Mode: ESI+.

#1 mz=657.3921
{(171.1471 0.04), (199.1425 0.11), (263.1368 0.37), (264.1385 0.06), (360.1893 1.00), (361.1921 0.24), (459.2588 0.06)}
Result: [M+H]+ of C34H52N6O7; probably CC(C)C(N)C(=O)NC(C(=O)NC(C(=O)N1CCCC1C(=O)N1CCCC1C(=O)NC(Cc1ccccc1)C(=O)O)C(C)C)C(C)C or a near isomer. Confidence 0.72. Retention 258 s.
Structure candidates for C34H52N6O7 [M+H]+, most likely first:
CC(C)C(N)C(=O)NC(C(=O)NC(C(=O)N1CCCC1C(=O)N1CCCC1C(=O)NC(Cc1ccccc1)C(=O)O)C(C)C)C(C)C, p=72%
something else, p=28%

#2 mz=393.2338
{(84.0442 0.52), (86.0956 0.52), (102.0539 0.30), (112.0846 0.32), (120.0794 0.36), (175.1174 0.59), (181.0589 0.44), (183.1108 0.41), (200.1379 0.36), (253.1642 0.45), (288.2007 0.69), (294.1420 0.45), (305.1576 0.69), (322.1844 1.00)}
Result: Low-mass fragments fit 102.0539 C4H8NO2+, 86.0956 C5H12N+, 84.0442 C4H6NO+. No confident formula. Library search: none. Retention 243 s.

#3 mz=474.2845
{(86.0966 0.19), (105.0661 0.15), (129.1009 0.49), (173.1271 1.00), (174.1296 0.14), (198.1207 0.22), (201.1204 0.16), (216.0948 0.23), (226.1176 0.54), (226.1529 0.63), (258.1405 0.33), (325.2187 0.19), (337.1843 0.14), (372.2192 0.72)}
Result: Low-mass fragments fit 86.0966 C5H12N+. No confident formula. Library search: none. Retention 214 s.

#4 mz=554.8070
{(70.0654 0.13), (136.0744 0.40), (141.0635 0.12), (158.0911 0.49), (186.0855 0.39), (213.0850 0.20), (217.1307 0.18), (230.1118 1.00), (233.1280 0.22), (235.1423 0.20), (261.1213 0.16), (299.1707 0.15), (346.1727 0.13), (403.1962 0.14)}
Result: Low-mass fragments fit 70.0654 C4H8N+. No confident formula. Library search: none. Retention 253 s.

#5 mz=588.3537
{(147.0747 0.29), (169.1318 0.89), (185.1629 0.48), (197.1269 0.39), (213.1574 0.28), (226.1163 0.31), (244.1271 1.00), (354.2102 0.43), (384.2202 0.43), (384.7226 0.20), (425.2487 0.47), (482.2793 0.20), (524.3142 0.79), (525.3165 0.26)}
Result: No confident formula. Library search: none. Retention 214 s.

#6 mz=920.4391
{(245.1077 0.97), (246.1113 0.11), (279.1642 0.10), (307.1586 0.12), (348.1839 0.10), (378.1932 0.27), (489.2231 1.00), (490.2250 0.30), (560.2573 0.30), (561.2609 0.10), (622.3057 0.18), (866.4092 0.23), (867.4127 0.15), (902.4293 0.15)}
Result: Losses from the precursor: H2O to 902.4293, 3 H2O to 866.4092. No confident formula. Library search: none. Retention 234 s.

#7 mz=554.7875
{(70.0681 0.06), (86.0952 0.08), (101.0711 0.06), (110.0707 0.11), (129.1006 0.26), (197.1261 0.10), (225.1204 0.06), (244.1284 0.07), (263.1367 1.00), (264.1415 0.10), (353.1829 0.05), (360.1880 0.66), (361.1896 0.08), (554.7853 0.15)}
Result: Low-mass fragments fit 110.0707 C5H8N3+, 101.0711 C4H9N2O+. No confident formula. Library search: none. Retention 240 s.

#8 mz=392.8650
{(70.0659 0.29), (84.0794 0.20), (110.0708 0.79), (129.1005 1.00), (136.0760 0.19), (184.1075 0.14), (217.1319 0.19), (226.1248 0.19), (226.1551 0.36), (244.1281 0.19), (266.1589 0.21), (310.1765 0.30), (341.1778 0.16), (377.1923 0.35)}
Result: Low-mass fragments fit 136.0760 C8H10NO+, 110.0708 C5H8N3+, 70.0659 C4H8N+. No confident formula. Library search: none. Retention 204 s.

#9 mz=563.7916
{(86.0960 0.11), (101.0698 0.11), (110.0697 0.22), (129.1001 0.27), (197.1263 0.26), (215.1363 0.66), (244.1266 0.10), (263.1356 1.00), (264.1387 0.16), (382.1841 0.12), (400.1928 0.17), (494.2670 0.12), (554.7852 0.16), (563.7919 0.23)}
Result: Low-mass fragments fit 101.0698 C4H9N2O+, 86.0960 C5H12N+. No confident formula. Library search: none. Retention 219 s.

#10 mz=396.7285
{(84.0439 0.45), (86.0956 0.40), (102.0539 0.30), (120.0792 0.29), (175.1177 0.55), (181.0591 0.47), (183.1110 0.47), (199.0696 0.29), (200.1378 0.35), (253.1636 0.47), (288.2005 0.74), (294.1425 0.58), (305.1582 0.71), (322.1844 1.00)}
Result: Low-mass fragments fit 102.0539 C4H8NO2+, 86.0956 C5H12N+, 84.0439 C4H6NO+. No confident formula. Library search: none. Retention 242 s.

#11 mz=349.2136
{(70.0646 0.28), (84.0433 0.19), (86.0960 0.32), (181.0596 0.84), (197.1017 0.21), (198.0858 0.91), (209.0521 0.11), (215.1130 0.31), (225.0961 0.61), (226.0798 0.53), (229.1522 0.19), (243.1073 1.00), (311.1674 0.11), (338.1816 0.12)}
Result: Low-mass fragments fit 86.0960 C5H12N+, 70.0646 C4H8N+. No confident formula. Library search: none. Retention 259 s.

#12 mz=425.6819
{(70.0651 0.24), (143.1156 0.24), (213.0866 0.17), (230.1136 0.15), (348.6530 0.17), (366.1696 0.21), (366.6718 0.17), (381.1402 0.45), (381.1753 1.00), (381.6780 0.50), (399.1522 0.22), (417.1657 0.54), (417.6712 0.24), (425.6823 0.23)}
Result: Low-mass fragments fit 70.0651 C4H8N+. No confident formula. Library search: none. Retention 207 s.

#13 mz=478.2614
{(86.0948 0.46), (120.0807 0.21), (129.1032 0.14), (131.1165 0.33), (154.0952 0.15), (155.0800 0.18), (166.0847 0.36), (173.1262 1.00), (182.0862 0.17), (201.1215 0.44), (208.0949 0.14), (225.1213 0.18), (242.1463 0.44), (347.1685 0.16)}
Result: Low-mass fragments fit 129.1032 C6H13N2O+, 120.0807 C8H10N+. No confident formula. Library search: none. Retention 212 s.

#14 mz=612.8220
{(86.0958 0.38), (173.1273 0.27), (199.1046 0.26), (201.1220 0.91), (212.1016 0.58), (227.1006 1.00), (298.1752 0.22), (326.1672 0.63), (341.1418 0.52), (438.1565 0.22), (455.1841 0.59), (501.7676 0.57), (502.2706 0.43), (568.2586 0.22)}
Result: Low-mass fragments fit 86.0958 C5H12N+. No confident formula. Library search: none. Retention 251 s.

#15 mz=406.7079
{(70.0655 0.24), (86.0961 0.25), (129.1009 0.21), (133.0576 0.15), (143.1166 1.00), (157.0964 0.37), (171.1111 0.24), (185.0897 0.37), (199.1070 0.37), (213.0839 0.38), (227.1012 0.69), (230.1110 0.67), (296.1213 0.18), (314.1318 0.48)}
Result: Low-mass fragments fit 86.0961 C5H12N+, 70.0655 C4H8N+. No confident formula. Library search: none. Retention 207 s.

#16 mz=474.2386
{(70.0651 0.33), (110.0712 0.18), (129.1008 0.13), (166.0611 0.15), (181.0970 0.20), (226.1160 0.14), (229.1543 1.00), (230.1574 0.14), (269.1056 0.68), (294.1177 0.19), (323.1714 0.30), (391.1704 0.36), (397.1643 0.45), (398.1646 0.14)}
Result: Low-mass fragments fit 70.0651 C4H8N+. No confident formula. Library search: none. Retention 202 s.

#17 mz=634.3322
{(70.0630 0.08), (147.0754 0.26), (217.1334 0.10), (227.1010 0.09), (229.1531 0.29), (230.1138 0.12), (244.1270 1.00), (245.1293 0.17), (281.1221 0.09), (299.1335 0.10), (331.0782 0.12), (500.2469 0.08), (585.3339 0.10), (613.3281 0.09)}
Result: Low-mass fragments fit 147.0754 C5H11N2O3+. No confident formula. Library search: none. Retention 248 s.

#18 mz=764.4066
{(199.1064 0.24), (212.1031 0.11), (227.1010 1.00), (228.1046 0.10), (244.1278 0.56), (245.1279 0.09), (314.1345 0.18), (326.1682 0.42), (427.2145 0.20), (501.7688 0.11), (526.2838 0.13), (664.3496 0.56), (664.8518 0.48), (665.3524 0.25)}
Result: No confident formula. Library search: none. Retention 265 s.

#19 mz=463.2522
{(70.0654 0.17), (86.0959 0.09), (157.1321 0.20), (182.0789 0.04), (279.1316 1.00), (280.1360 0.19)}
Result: Low-mass fragments fit 86.0959 C5H12N+, 70.0654 C4H8N+. No confident formula. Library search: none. Retention 205 s.

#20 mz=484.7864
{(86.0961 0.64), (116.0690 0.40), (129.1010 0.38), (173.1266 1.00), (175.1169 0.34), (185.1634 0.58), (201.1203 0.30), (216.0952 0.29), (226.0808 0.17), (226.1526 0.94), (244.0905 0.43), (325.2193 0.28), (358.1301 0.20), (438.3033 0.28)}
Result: Low-mass fragments fit 86.0961 C5H12N+. No confident formula. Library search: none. Retention 220 s.

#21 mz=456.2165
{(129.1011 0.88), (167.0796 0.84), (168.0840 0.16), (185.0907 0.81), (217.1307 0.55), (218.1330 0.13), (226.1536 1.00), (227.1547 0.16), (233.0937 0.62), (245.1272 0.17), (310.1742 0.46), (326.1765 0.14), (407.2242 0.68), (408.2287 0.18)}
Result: No confident formula. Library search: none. Retention 230 s.

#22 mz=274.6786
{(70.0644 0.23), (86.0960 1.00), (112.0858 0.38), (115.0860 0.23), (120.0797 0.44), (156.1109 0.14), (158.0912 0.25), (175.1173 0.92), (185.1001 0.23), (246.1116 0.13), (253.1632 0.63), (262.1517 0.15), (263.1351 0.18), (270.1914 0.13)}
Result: Low-mass fragments fit 70.0644 C4H8N+. No confident formula. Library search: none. Retention 226 s.

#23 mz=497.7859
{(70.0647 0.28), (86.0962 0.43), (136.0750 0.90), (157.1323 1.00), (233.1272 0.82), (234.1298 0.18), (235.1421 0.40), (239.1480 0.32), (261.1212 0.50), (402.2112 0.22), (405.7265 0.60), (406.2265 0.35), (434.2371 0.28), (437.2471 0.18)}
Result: Low-mass fragments fit 86.0962 C5H12N+, 70.0647 C4H8N+. No confident formula. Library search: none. Retention 252 s.

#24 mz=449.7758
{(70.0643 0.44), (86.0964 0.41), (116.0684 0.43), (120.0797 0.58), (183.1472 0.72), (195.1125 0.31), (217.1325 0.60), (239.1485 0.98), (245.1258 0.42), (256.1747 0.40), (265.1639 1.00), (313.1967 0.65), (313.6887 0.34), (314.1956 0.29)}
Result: Low-mass fragments fit 86.0964 C5H12N+, 70.0643 C4H8N+. No confident formula. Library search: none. Retention 264 s.

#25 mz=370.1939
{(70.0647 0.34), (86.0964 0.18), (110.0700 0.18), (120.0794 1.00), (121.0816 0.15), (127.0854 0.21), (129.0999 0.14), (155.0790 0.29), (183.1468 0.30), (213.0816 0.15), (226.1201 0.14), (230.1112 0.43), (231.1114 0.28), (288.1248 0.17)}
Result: Low-mass fragments fit 86.0964 C5H12N+, 70.0647 C4H8N+. No confident formula. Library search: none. Retention 219 s.

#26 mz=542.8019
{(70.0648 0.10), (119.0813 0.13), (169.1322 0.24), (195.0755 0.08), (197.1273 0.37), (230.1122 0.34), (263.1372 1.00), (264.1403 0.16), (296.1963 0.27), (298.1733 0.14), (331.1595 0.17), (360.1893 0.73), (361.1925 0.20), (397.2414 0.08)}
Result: Low-mass fragments fit 119.0813 C4H11N2O2+, 70.0648 C4H8N+. No confident formula. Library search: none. Retention 265 s.

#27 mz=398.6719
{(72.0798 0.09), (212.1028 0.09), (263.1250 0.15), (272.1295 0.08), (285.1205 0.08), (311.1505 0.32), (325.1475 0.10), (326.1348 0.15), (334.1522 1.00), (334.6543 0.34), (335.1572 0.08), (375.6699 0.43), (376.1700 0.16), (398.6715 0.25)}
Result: Losses from the precursor: CH2O2 + H2O to 334.6543. Low-mass fragments fit 72.0798 C4H10N+. No confident formula. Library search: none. Retention 234 s.

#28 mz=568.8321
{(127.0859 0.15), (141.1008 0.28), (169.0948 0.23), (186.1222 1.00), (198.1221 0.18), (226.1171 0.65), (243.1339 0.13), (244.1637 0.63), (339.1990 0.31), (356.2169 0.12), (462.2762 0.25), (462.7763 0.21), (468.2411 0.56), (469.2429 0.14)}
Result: No confident formula. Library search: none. Retention 236 s.

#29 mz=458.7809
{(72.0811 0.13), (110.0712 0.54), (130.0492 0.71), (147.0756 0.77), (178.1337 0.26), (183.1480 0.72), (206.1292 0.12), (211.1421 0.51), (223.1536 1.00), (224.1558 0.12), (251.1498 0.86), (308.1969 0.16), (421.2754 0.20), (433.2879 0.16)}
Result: Low-mass fragments fit 147.0756 C5H11N2O3+, 130.0492 C5H8NO3+, 72.0811 C4H10N+. No confident formula. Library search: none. Retention 253 s.

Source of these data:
Source given for the study: food metagenome
Mass spectrometer: maXis
Method: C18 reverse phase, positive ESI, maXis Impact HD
Material: food
Extract: ethanol-water
Title: GFOP - Food - Plate1-26;28
Tags: Food, Global FoodOmics, GFOP, Beverage
Accession: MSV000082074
